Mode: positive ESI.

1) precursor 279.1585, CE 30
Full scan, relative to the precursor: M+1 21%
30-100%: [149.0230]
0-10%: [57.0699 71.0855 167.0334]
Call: [M+H]+ of C16H22O4; best candidate, uncertain: MEHP, CCCCC(CC)COC(=O)c1ccccc1C(=O)O. Class: Benzene and substituted derivatives. Estimated probability 0.66. It comes off at 19.9 min.
Annotated peaks: 149.0230 = C8H5O3+; 71.0855 = C5H11+; 57.0699 = C4H9+
Ranked candidates for C16H22O4 [M+H]+: MEHP, CCCCC(CC)COC(=O)c1ccccc1C(=O)O 66%; Octyl hydrogen phthalate, CCCCCCCCOC(=O)c1ccccc1C(=O)O 4%; not listed 30%

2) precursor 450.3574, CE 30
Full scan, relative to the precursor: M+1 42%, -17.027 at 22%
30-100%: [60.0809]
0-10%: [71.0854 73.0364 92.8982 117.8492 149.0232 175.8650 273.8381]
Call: Composition C27H48NO4+; not identified further. A better scan would help confirm this. Estimated probability 0.95. It comes off at 19.9 min.
Annotated peaks: 149.0232 = C8H5O3+; 60.0809 = C3H10N+

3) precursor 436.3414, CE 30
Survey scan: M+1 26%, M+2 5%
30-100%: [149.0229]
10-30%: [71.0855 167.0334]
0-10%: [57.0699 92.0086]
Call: Likely formula C26H42O4 ([M+NH4]+, ion C26H46NO4+). Class: Benzene and substituted derivatives. Estimated probability 0.93. It comes off at 19.8 min.
Annotated peaks: 167.0334 = C8H7O4+; 149.0229 = C8H5O3+; 71.0855 = C5H11+; 57.0699 = C4H9+
Ranked candidates for C26H42O4 [M+NH4]+: Dinonyl phthalate, CCCCCCCCCOC(=O)c1ccccc1C(=O)OCCCCCCCCC 11%; Octyl decyl phthalate, CCCCCCCCCCOC(=O)c1ccccc1C(=O)OCCCCCCCC 5%; 1-O-heptyl 2-O-undecyl benzene-1,2-dicarboxylate, CCCCCCCCCCCOC(=O)c1ccccc1C(=O)OCCCCCCC 4%; bis(2-ethylheptyl) benzene-1,2-dicarboxylate, CCCCCC(CC)COC(=O)c1ccccc1C(=O)OCC(CC)CCCCC 3%; not listed 77%

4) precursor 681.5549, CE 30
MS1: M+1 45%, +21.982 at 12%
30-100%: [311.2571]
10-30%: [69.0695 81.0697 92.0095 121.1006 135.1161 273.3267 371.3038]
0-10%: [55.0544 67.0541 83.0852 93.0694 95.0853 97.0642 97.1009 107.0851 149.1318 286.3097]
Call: Low-mass fragments fit 135.1161 C10H15+, 121.1006 C9H13+, 107.0851 C8H11+, 97.1009 C7H13+, 95.0853 C7H11+, 93.0694 C7H9+, 83.0852 C6H11+, 81.0697 C6H9+, 69.0695 C5H9+. Formula candidates: C43H73N2O4+ (score 0.23, explains 88%). It comes off at 19.7 min.

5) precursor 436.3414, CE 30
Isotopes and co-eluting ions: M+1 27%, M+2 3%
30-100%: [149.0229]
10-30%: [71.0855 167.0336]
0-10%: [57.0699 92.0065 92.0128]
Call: Likely formula C26H42O4 ([M+NH4]+, ion C26H46NO4+). Class: Benzene and substituted derivatives. Estimated probability 0.93. It comes off at 20.0 min.
Annotated peaks: 167.0336 = C8H7O4+; 149.0229 = C8H5O3+; 71.0855 = C5H11+; 57.0699 = C4H9+
Ranked candidates for C26H42O4 [M+NH4]+: Dinonyl phthalate, CCCCCCCCCOC(=O)c1ccccc1C(=O)OCCCCCCCCC 11%; Octyl decyl phthalate, CCCCCCCCCCOC(=O)c1ccccc1C(=O)OCCCCCCCC 5%; 1-O-heptyl 2-O-undecyl benzene-1,2-dicarboxylate, CCCCCCCCCCCOC(=O)c1ccccc1C(=O)OCCCCCCC 4%; bis(2-ethylheptyl) benzene-1,2-dicarboxylate, CCCCCC(CC)COC(=O)c1ccccc1C(=O)OCC(CC)CCCCC 3%; not listed 77%

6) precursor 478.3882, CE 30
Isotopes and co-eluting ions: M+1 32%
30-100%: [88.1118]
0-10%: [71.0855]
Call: Best ion formula, uncertain: C29H52NO4+. Class: Steroids and steroid derivatives. Estimated probability 0.89. It comes off at 19.8 min.
Annotated peaks: 88.1118 = C5H14N+

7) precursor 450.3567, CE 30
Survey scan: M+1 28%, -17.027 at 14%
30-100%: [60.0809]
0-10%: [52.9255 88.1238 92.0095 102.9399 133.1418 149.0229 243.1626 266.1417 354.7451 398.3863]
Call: Best ion formula, uncertain: C27H48NO4+. A better scan would help confirm this. Estimated probability 0.72. It comes off at 20.0 min.
Annotated peaks: 149.0229 = C8H5O3+; 60.0809 = C3H10N+

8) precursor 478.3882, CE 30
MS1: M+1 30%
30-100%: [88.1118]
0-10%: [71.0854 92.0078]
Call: Best ion formula, uncertain: C29H52NO4+. Estimated probability 0.74. It comes off at 20.1 min.
Annotated peaks: 88.1118 = C5H14N+

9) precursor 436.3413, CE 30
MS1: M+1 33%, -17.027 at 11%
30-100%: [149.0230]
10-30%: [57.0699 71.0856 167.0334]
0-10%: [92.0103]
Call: Likely formula C26H42O4 ([M+NH4]+, ion C26H46NO4+). Class: Benzene and substituted derivatives. Estimated probability 0.93. It comes off at 19.9 min.
Annotated peaks: 167.0334 = C8H7O4+; 149.0230 = C8H5O3+; 71.0856 = C5H11+; 57.0699 = C4H9+
Ranked candidates for C26H42O4 [M+NH4]+: Dinonyl phthalate, CCCCCCCCCOC(=O)c1ccccc1C(=O)OCCCCCCCCC 11%; Octyl decyl phthalate, CCCCCCCCCCOC(=O)c1ccccc1C(=O)OCCCCCCCC 5%; 1-O-heptyl 2-O-undecyl benzene-1,2-dicarboxylate, CCCCCCCCCCCOC(=O)c1ccccc1C(=O)OCCCCCCC 4%; bis(2-ethylheptyl) benzene-1,2-dicarboxylate, CCCCCC(CC)COC(=O)c1ccccc1C(=O)OCC(CC)CCCCC 3%; not listed 77%

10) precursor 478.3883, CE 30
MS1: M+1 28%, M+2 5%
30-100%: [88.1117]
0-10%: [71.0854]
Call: Best ion formula, uncertain: C29H52NO4+. Class: Steroids and steroid derivatives. Estimated probability 0.83. It comes off at 20.2 min.
Annotated peaks: 88.1117 = C5H14N+

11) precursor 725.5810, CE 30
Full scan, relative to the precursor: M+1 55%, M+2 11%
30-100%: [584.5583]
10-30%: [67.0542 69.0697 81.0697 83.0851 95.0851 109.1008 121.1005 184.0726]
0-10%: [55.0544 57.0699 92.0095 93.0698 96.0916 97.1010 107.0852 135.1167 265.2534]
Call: Low-mass fragments fit 135.1167 C10H15+, 121.1005 C9H13+, 109.1008 C8H13+, 107.0852 C8H11+, 97.1010 C7H13+, 95.0851 C7H11+, 93.0698 C7H9+, 83.0851 C6H11+, 81.0697 C6H9+, 69.0697 C5H9+, 67.0542 C5H7+, 57.0699 C4H9+, 55.0544 C4H7+. Formula candidates: C45H77N2O5+ (score 0.12, explains 85%). It comes off at 20.1 min.

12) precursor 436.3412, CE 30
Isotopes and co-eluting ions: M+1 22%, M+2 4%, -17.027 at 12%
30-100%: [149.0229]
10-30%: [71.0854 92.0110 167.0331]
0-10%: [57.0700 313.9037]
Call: Likely formula C26H42O4 ([M+NH4]+, ion C26H46NO4+). Class: Benzene and substituted derivatives. Estimated probability 0.92. It comes off at 20.1 min.
Annotated peaks: 167.0331 = C8H7O4+; 149.0229 = C8H5O3+; 71.0854 = C5H11+; 57.0700 = C4H9+
Ranked candidates for C26H42O4 [M+NH4]+: Dinonyl phthalate, CCCCCCCCCOC(=O)c1ccccc1C(=O)OCCCCCCCCC 11%; Octyl decyl phthalate, CCCCCCCCCCOC(=O)c1ccccc1C(=O)OCCCCCCCC 5%; 1-O-heptyl 2-O-undecyl benzene-1,2-dicarboxylate, CCCCCCCCCCCOC(=O)c1ccccc1C(=O)OCCCCCCC 4%; bis(2-ethylheptyl) benzene-1,2-dicarboxylate, CCCCCC(CC)COC(=O)c1ccccc1C(=O)OCC(CC)CCCCC 3%; not listed 77%

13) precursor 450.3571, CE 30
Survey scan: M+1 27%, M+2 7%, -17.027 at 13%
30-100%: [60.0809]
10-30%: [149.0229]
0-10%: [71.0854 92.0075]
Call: Composition C27H48NO4+; not identified further. A better scan would help confirm this. Estimated probability 0.95. It comes off at 20.2 min.
Annotated peaks: 149.0229 = C8H5O3+; 60.0809 = C3H10N+

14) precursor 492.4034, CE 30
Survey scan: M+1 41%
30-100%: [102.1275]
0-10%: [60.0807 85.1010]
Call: Best ion formula, uncertain: C30H54NO4+. Estimated probability 0.81. It comes off at 19.9 min.
Annotated peaks: 85.1010 = C6H13+

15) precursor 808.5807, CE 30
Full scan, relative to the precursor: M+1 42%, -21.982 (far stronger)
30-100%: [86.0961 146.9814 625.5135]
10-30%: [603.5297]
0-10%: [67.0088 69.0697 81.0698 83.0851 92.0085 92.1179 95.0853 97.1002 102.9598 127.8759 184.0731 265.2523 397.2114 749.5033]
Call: Likely formula C44H84NO8P ([M+Na]+, ion C44H84NNaO8P+). Class: Glycerophospholipids. Estimated probability 0.71. It comes off at 20.0 min.
Annotated peaks: 603.5297 = C37H72NaO4+; 265.2523 = C18H33O+; 146.9814 = C2H5NaO4P+; 97.1002 = C7H13+; 95.0853 = C7H11+; 86.0961 = C5H12N+; 83.0851 = C6H11+; 81.0698 = C6H9+; 69.0697 = C5H9+

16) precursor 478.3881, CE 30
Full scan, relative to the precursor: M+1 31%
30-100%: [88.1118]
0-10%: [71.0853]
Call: Best ion formula, uncertain: C29H52NO4+. Class: Steroids and steroid derivatives. Estimated probability 0.89. It comes off at 19.9 min.
Annotated peaks: 88.1118 = C5H14N+

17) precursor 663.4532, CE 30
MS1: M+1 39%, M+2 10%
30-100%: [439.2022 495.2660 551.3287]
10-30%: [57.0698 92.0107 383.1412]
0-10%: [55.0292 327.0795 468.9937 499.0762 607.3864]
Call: [M+H]+ of C42H63O4P, probably Tris(2,4-di-tert-butylphenyl)phosphate, CC(C)(C)c1ccc(OP(=O)(Oc2ccc(C(C)(C)C)cc2C(C)(C)C)Oc2ccc(C(C)(C)C)cc2C(C)(C)C)c(C(C)(C)C)c1. Class: Organic phosphoric acids and derivatives. Estimated probability 0.77. It comes off at 20.1 min.
Annotated peaks: 551.3287 = C34H48O4P+; 495.2660 = C30H40O4P+; 439.2022 = C26H32O4P+; 57.0698 = C4H9+ from *C(C)(C)C
Ranked candidates for C42H63O4P [M+H]+: Tris(2,4-di-tert-butylphenyl)phosphate, CC(C)(C)c1ccc(OP(=O)(Oc2ccc(C(C)(C)C)cc2C(C)(C)C)Oc2ccc(C(C)(C)C)cc2C(C)(C)C)c(C(C)(C)C)c1 77%; tris(3,5-ditert-butylphenyl) phosphate, CC(C)(C)c1cc(OP(=O)(Oc2cc(C(C)(C)C)cc(C(C)(C)C)c2)Oc2cc(C(C)(C)C)cc(C(C)(C)C)c2)cc(C(C)(C)C)c1 4%; not listed 19%

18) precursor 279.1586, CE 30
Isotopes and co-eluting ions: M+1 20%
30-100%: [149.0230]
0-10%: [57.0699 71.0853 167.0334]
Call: [M+H]+ of C16H22O4; best candidate, uncertain: MEHP, CCCCC(CC)COC(=O)c1ccccc1C(=O)O. Class: Benzene and substituted derivatives. Estimated probability 0.67. It comes off at 20.2 min.
Annotated peaks: 149.0230 = C8H5O3+; 71.0853 = C5H11+; 57.0699 = C4H9+
Ranked candidates for C16H22O4 [M+H]+: MEHP, CCCCC(CC)COC(=O)c1ccccc1C(=O)O 67%; Octyl hydrogen phthalate, CCCCCCCCOC(=O)c1ccccc1C(=O)O 4%; not listed 29%

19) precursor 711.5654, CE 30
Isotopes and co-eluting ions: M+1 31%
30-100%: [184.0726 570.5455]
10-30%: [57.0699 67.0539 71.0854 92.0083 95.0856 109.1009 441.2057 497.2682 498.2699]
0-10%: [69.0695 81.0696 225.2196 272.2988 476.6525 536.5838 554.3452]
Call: Losses from the precursor: C2H8NO4P to 570.5455. Low-mass fragments fit 109.1009 C8H13+, 95.0856 C7H11+, 81.0696 C6H9+, 71.0854 C5H11+, 69.0695 C5H9+, 67.0539 C5H7+, 57.0699 C4H9+. It comes off at 19.9 min.

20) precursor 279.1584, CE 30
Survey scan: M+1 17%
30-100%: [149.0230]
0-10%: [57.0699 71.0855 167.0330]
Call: [M+H]+ of C16H22O4; best candidate, uncertain: MEHP, CCCCC(CC)COC(=O)c1ccccc1C(=O)O. Class: Benzene and substituted derivatives. Estimated probability 0.66. It comes off at 20.0 min.
Annotated peaks: 149.0230 = C8H5O3+; 71.0855 = C5H11+; 57.0699 = C4H9+
Ranked candidates for C16H22O4 [M+H]+: MEHP, CCCCC(CC)COC(=O)c1ccccc1C(=O)O 66%; Octyl hydrogen phthalate, CCCCCCCCOC(=O)c1ccccc1C(=O)O 4%; not listed 30%

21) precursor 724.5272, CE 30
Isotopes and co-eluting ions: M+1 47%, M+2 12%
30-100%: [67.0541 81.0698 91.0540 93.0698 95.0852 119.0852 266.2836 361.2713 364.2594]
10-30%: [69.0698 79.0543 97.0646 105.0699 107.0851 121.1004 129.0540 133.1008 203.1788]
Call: Composition C41H75NO7P+; not identified further. Class: Glycerophospholipids. Estimated probability 1.00. It comes off at 20.0 min.
Annotated peaks: 364.2594 = C18H39NO4P+; 266.2836 = C18H36N+; 203.1788 = C15H23+; 133.1008 = C10H13+; 129.0540 = C6H9O3+; 121.1004 = C9H13+; 119.0852 = C9H11+; 107.0851 = C8H11+; 105.0699 = C8H9+; 97.0646 = C6H9O+; 95.0852 = C7H11+; 93.0698 = C7H9+; 91.0540 = C7H7+; 81.0698 = C6H9+; 79.0543 = C6H7+; 69.0698 = C5H9+; 67.0541 = C5H7+

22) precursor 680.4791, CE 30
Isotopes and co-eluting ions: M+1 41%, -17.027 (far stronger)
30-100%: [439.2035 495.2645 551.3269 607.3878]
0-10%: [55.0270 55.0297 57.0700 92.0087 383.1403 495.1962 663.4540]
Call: [M+NH4]+ of C42H63O4P, probably Tris(2,4-di-tert-butylphenyl)phosphate, CC(C)(C)c1ccc(OP(=O)(Oc2ccc(C(C)(C)C)cc2C(C)(C)C)Oc2ccc(C(C)(C)C)cc2C(C)(C)C)c(C(C)(C)C)c1. Class: Organic phosphoric acids and derivatives. Estimated probability 0.83. It comes off at 19.9 min.
Annotated peaks: 663.4540 = C42H64O4P+; 607.3878 = C38H56O4P+; 551.3269 = C34H48O4P+; 495.2645 = C30H40O4P+; 439.2035 = C26H32O4P+; 383.1403 = C22H24O4P+; 57.0700 = C4H9+ from *C(C)(C)C
Ranked candidates for C42H63O4P [M+NH4]+: Tris(2,4-di-tert-butylphenyl)phosphate, CC(C)(C)c1ccc(OP(=O)(Oc2ccc(C(C)(C)C)cc2C(C)(C)C)Oc2ccc(C(C)(C)C)cc2C(C)(C)C)c(C(C)(C)C)c1 83%; not listed 17%

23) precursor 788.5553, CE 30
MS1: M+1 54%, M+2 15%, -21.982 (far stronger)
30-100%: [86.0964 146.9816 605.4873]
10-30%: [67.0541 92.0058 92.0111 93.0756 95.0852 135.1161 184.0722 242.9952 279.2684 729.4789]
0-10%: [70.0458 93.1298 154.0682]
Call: A weak lead: PC O-36:5, C44H80NO7P, [M+Na]+. Estimated probability 0.51. It comes off at 19.7 min.
Annotated peaks: 729.4789 = C41H71NaO7P+; 279.2684 = C19H35O+; 146.9816 = C2H5NaO4P+; 135.1161 = C10H15+; 95.0852 = C7H11+; 92.0111 = C3H3NNaO+; 86.0964 = C5H12N+; 67.0541 = C5H7+

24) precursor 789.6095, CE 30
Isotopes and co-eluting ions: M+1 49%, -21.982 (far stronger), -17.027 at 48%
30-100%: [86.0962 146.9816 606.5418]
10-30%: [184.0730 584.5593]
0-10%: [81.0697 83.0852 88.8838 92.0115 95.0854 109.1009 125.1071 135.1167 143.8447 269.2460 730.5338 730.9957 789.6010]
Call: Best ion formula, uncertain: C43H86N2O8P+. This ion alone may not settle the call. Estimated probability 0.55. It comes off at 19.9 min.
Annotated peaks: 789.6010 = C43H86N2O8P+ precursor; 730.5338 = C40H77NO8P+; 606.5418 = C38H72NO4+; 584.5593 = C36H74NO4+; 184.0730 = C5H15NO4P+; 135.1167 = C10H15+; 125.1071 = C7H13N2+; 109.1009 = C8H13+; 95.0854 = C7H11+; 86.0962 = C5H12N+; 81.0697 = C6H9+

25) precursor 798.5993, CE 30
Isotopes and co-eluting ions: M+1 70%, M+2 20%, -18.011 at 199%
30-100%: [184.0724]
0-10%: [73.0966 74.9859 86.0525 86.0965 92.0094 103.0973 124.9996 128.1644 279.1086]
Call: Best ion formula, uncertain: C43H86NNaO8P+. This ion alone may not settle the call. Estimated probability 0.81. It comes off at 19.9 min.
Annotated peaks: 86.0965 = C5H12N+

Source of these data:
Sample origin: Mus musculus
Instrument: Thermo Q Exactive Orbitrap
Strain: 3T3-L1
Material: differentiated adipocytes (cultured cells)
Cobalamin: 500 nM
Treatment: iso-FA 16:0[D7] tracer
Genotype: Bckdha knockout
Dose: 100 uM
Time: 96 h
Dataset: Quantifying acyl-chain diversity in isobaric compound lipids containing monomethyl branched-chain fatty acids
